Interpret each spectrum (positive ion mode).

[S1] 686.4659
205.119 4
219.174 9 C15H23O+
279.122 33 C15H19O5+
280.125 4
335.185 10 C19H27O5+
445.185 100 C24H29O8+
446.193 23
447.189 5
501.247 47 C28H37O8+
502.254 15
557.310 17 C32H45O8+
558.317 8
686.461 34 C40H64NO8+ (precursor)
Assignment: Likely formula C40H60O8 ([M+NH4]+, ion C40H64NO8+). Confidence 0.74. RT = 750 s.
Possible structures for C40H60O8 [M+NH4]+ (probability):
- CC(C)(C)c1cc(CCC(=O)OCC2(COC(=O)CCc3cc(C(C)(C)C)c(O)c(C(C)(C)C)c3)COCOC2)cc(C(C)(C)C)c1O (in silico), p=17%
- none of these, p=83%

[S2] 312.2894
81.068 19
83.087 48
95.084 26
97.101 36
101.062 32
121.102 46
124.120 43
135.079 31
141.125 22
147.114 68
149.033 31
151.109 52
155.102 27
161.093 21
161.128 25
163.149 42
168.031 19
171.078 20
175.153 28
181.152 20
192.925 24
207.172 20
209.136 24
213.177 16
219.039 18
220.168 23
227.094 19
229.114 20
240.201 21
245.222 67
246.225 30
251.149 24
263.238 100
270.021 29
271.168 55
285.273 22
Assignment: Ion formula probably C19H38NO2+. RT = 751 s

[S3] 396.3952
303.304 7 C22H39+
321.315 17 C22H41O+
338.341 100 C22H44NO+
339.344 13
Assignment: Ion formula probably C24H50N3O+. This ion alone may not settle the call. Confidence 0.77. RT = 767 s

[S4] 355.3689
97.101 6 C7H13+
111.116 5 C8H15+
135.116 5 C10H15+
303.304 11
321.313 22
322.315 6
338.341 100 C22H44NO+
339.344 30
Assignment: Ion formula probably C22H47N2O+. Confidence 0.81. RT = 769 s

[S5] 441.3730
81.069 20 C6H9+
95.086 24 C7H11+
107.085 20 C8H11+
109.100 47 C8H13+
119.087 17
121.102 19 C9H13+
123.116 63 C9H15+
125.094 23
127.111 17 C8H15O+
135.115 30 C10H15+
137.132 41 C10H17+
147.117 37 C11H15+
149.132 48 C11H17+
151.111 19 C10H15O+
159.116 22 C12H15+
161.133 33 C12H17+
163.147 37 C12H19+
173.131 20 C13H17+
175.147 34 C13H19+
177.166 43
179.179 19 C13H23+
187.147 20 C14H19+
189.163 26 C14H21+
191.175 25
201.162 23 C15H21+
203.179 19 C15H23+
205.192 17 C15H25+
215.181 23 C16H23+
217.193 26 C16H25+
285.253 18
407.363 18
423.359 57 C30H47O+
424.362 22
425.379 76
426.378 20
441.372 100 C30H49O2+ (precursor)
Assignment: Composition C30H49O2+; not identified further. This scan alone may not settle the call. Confidence 0.98. RT = 775 s

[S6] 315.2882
71.086 36 C5H11+
73.031 38
74.033 6
91.040 100 C3H7O3+
113.130 8 C8H17+
147.119 4
175.147 8
201.129 4
203.143 5
203.159 8
213.159 5
238.190 4
255.029 4
256.170 4
258.175 5
269.181 9
297.149 5
297.187 12
297.245 8
313.365 5
Assignment: Ion formula probably C19H39O3+. Confidence 0.63. RT = 778 s

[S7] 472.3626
153.054 25 C8H9O3+
171.064 100 C8H11O4+
172.068 6
189.076 5 C8H13O5+
283.189 23 C16H27O4+
395.315 11 C24H43O4+
Assignment: Ion formula probably C26H50NO6+. Confidence 0.69. RT = 792 s

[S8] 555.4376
234.112 5 C13H16NO3+
236.126 20 C13H18NO3+
237.128 4
254.138 100 C13H20NO4+
255.140 15
267.173 6
295.168 15 C20H23O2+
313.178 25 C15H25N2O5+
314.181 4
366.264 8 C21H36NO4+
Assignment: Ion formula probably C31H59N2O6+. Confidence 0.51. RT = 794 s

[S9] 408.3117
85.965 6
91.966 5
108.086 7
113.057 4
113.145 6
114.129 5 C7H16N+
116.048 5 C8H6N+
123.112 6
125.134 6 C9H17+
128.077 5
133.086 12
133.102 5 C10H13+
140.154 6
143.092 5
149.024 100 C8H5O3+
149.130 5
150.025 15
150.129 6 C10H16N+
151.024 6
167.031 74
181.157 6 C12H21O+
191.172 8
205.196 6 C15H25+
209.151 5 C13H21O2+
217.199 8
227.133 5
264.096 5
277.156 5
279.159 6 C16H23O4+
280.249 5
283.162 5
294.196 5
309.330 5
348.980 5
365.272 5 C22H37O4+
375.194 5
Assignment: Ion formula probably C24H42NO4+. Class: Benzene and substituted derivatives. Confidence 0.87. RT = 802 s.
Possible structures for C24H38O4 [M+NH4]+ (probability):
- Dioctyl Phthalate, CCCCCCCCOC(=O)c1ccccc1C(=O)OCCCCCCCC, p=6%
- Diisooctyl phthalate, CC(C)CCCCCOC(=O)c1ccccc1C(=O)OCCCCCC(C)C, p=6%
- CCCCCCC(C)OC(=O)c1ccccc1C(=O)OC(C)CCCCCC, p=3%
- none of these, p=85%

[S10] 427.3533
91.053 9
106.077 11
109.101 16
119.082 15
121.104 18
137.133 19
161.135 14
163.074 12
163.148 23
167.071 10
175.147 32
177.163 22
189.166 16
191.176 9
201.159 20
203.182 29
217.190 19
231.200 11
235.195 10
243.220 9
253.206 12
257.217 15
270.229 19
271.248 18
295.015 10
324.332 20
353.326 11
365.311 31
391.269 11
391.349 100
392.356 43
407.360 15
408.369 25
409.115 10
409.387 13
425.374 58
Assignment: Ion formula probably C29H47O2+. This scan alone may not settle the call. Much of the strong signal is not assigned to this ion. RT = 804 s

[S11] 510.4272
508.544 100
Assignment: Ion formula probably C29H56N3O4+. This ion alone may not settle the call. Much of the strong signal is not assigned to this ion. RT = 807 s

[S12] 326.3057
81.070 22 C6H9+
83.086 30 C6H11+
93.074 13
95.084 15 C7H11+
97.067 10
101.060 10 C5H9O2+
103.082 6
107.086 12 C8H11+
121.100 26 C9H13+
123.114 9
127.111 9 C8H15O+
135.117 11 C10H15+
137.133 9 C10H17+
143.106 12 C8H15O2+
147.112 19
149.134 24
151.147 10 C11H19+
153.128 10 C10H17O+
157.124 6 C9H17O2+
161.133 12 C12H17+
163.149 20 C12H19+
165.125 12 C11H17O+
165.158 10
175.149 32 C13H19+
175.187 7
179.180 13 C13H23+
193.159 8
203.180 19
217.195 7
235.235 6
245.224 100 C18H29+
246.225 31
247.235 10
263.238 92 C18H31O+
264.237 20
309.281 15 C20H37O2+
Assignment: Likely formula C20H36O2 ([M+NH4]+, ion C20H40NO2+). Class: Fatty Acyls. Confidence 0.74. RT = 807 s

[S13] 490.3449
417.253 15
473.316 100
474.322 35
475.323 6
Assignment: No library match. Formula candidates: C36H44N+ (77% of fragment height); C31H44N3O2+ (77% of fragment height). If C36H44N+: peaks explained: 473.316 C36H41+, 417.253 C32H33+. Losses from the precursor: NH3 to 473.316. RT = 811 s

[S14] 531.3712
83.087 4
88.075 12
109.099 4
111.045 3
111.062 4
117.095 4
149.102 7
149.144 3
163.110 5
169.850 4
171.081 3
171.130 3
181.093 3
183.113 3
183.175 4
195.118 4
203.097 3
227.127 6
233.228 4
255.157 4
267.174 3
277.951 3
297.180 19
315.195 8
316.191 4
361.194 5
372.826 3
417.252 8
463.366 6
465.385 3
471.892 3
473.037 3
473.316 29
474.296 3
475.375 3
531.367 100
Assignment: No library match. Formula: undetermined. Small ions: 88.075 C4H10NO+, 83.087 C6H11+. RT = 812 s

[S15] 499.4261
88.077 9 C4H10NO+
107.043 6
137.095 6 C9H13O+
139.148 7 C10H19+
148.097 6
159.076 6
163.829 7
168.031 6
174.093 7
177.110 6
189.163 6 C14H21+
201.150 6
225.115 6
225.177 7
228.138 6 C15H18NO+
241.115 8
251.178 7 C19H23+
254.247 100 C16H32NO+
254.294 12
255.255 9
257.139 5
257.254 6
267.200 6
272.255 7 C16H34NO2+
279.177 14
297.187 14
315.191 6
368.917 6
398.274 8
410.919 6
411.168 6
424.331 11
481.305 6
497.368 19
497.462 10
497.882 6
Assignment: Ion formula probably C32H55N2O2+. This ion alone may not settle the call. Confidence 0.62. RT = 815 s

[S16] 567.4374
202.121 7 C13H16NO+
248.127 68 C14H18NO3+
249.131 7
266.137 100 C14H20NO4+
267.141 19
378.262 34 C22H36NO4+
379.268 8
508.551 11
Assignment: Likely formula C32H55NO6 ([M+NH4]+, ion C32H59N2O6+). Confidence 0.74. RT = 831 s

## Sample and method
Source: Euphorbia peplus
Acquired on: Maxis II q-TOF
Preparation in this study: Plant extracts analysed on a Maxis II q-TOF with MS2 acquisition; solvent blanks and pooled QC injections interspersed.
Dataset: Various plant parts
MassIVE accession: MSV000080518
